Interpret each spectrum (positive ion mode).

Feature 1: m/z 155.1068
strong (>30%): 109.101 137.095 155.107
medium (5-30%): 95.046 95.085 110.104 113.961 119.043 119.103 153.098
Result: Ion formula C9H15O2+; adduct and structure open. A better scan would help confirm this. tR 275 s.
Peaks: m/z 155.107 C9H15O2+ (precursor); m/z 137.095 C9H13O+ loss of H2O; m/z 109.101 C8H13+ loss of CH2O2; m/z 95.085 C7H11+ loss of C2H4O2
Ranked candidates for C9H14O2 [M+H]+: 0.16 Octahydrocoumarin, trans-(-)-, O=C1CCC2CCCCC2O1; 0.04 (2-Hydroxymethyl-cyclohexyl)-acetic acid lactone, O=C1CC2CCCCC2CO1; 0.80 none of these

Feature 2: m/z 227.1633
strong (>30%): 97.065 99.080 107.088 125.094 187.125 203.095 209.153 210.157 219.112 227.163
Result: Ion formula C13H23O3+; adduct and structure open. A better scan would help confirm this. Some main peaks are unassigned, so the spectrum may be mixed. tR 275 s.

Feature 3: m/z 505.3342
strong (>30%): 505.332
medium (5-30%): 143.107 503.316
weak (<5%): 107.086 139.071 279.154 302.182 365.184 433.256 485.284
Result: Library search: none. No confident formula. Low-mass fragments fit 107.086 C8H11+. tR 276 s.

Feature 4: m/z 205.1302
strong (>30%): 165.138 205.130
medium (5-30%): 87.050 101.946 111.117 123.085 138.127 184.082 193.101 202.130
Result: Tentative composition C10H18N2NaO+. Another ion of the same compound would help confirm this. tR 278 s.

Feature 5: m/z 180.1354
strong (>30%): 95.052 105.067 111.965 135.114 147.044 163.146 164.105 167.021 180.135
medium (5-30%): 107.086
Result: Tentative composition C9H19NNaO+. Another ion of the same compound would help confirm this. tR 279 s.

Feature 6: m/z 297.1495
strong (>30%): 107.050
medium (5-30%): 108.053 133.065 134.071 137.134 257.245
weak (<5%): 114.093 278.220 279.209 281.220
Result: Ion C19H21O3+, likely [M+H]+ of C19H20O3; structure open. tR 280 s.
Peaks: m/z 133.065 C9H9O+; m/z 107.050 C7H7O+
Ranked candidates for C19H20O3 [M+H]+: 0.13 Platyphyllenone, O=C(C=CCCc1ccc(O)cc1)CCc1ccc(O)cc1; 0.87 none of these

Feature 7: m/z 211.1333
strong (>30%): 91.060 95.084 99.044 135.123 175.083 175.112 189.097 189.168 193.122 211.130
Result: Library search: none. Ranked ion formulas (unconfirmed): C12H19O3+ (score 0.65, explains 34%). If right, neutral C12H18O3, [M+H]+. If C12H19O3+: fragments: 193.122 C12H17O2+, 175.112 C12H15O+, 99.044 C5H7O2+. Precursor loses H2O to 193.122, 2 H2O to 175.112. tR 280 s.

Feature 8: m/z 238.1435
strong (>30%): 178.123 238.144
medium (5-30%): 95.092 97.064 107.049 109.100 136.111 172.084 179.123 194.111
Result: Ion C13H20NO3+, likely [M+H]+ of C13H19NO3; structure open. tR 283 s.
Peaks: m/z 238.144 C13H20NO3+ (precursor); m/z 178.123 C11H16NO+ loss of C2H4O2; m/z 136.111 C9H14N+; m/z 107.049 C7H7O+; m/z 97.064 C6H9O+

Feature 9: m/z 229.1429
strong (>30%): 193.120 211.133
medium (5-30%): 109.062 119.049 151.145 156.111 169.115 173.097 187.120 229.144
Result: Tentative composition C12H21O4+. tR 283 s.

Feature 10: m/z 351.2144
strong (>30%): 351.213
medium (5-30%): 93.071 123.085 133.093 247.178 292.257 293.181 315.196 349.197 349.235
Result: Tentative composition C18H32NaO5+. Another ion of the same compound would help confirm this. tR 287 s.

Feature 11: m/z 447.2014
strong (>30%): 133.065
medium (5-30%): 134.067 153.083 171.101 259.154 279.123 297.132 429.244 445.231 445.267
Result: Tentative composition C24H31O8+. tR 289 s.
Peaks: m/z 297.132 C15H21O6+; m/z 279.123 C15H19O5+; m/z 259.154 C13H23O5+; m/z 171.101 C9H15O3+; m/z 133.065 C9H9O+

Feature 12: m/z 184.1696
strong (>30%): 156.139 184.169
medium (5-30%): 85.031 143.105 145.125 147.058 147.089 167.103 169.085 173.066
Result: Ion C11H22NO+, likely [M+H]+ of C11H21NO; structure open. tR 292 s.

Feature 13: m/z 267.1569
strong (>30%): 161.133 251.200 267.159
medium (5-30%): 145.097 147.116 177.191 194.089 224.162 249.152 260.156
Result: Tentative composition C13H24NaO4+. A better scan would help confirm this. Some main peaks are unassigned, so the spectrum may be mixed. tR 293 s.

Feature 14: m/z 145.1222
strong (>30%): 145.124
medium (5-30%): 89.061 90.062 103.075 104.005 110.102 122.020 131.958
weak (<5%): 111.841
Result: Ion C8H17O2+, likely [M+H]+ of C8H16O2; structure open. tR 294 s.

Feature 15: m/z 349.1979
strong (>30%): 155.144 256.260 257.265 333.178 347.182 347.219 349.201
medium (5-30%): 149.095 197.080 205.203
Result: Tentative composition C18H30NaO5+. Another ion of the same compound would help confirm this. tR 296 s.

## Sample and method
Listed for the study as a whole: Homo sapiens, environmental samples
Acquired on: maXis
Study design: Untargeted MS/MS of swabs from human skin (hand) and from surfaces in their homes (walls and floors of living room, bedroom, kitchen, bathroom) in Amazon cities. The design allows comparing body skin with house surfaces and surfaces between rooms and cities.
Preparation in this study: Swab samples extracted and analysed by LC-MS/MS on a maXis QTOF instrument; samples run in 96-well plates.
Material: house floor surface
Study: Amazon skin and environmental samples
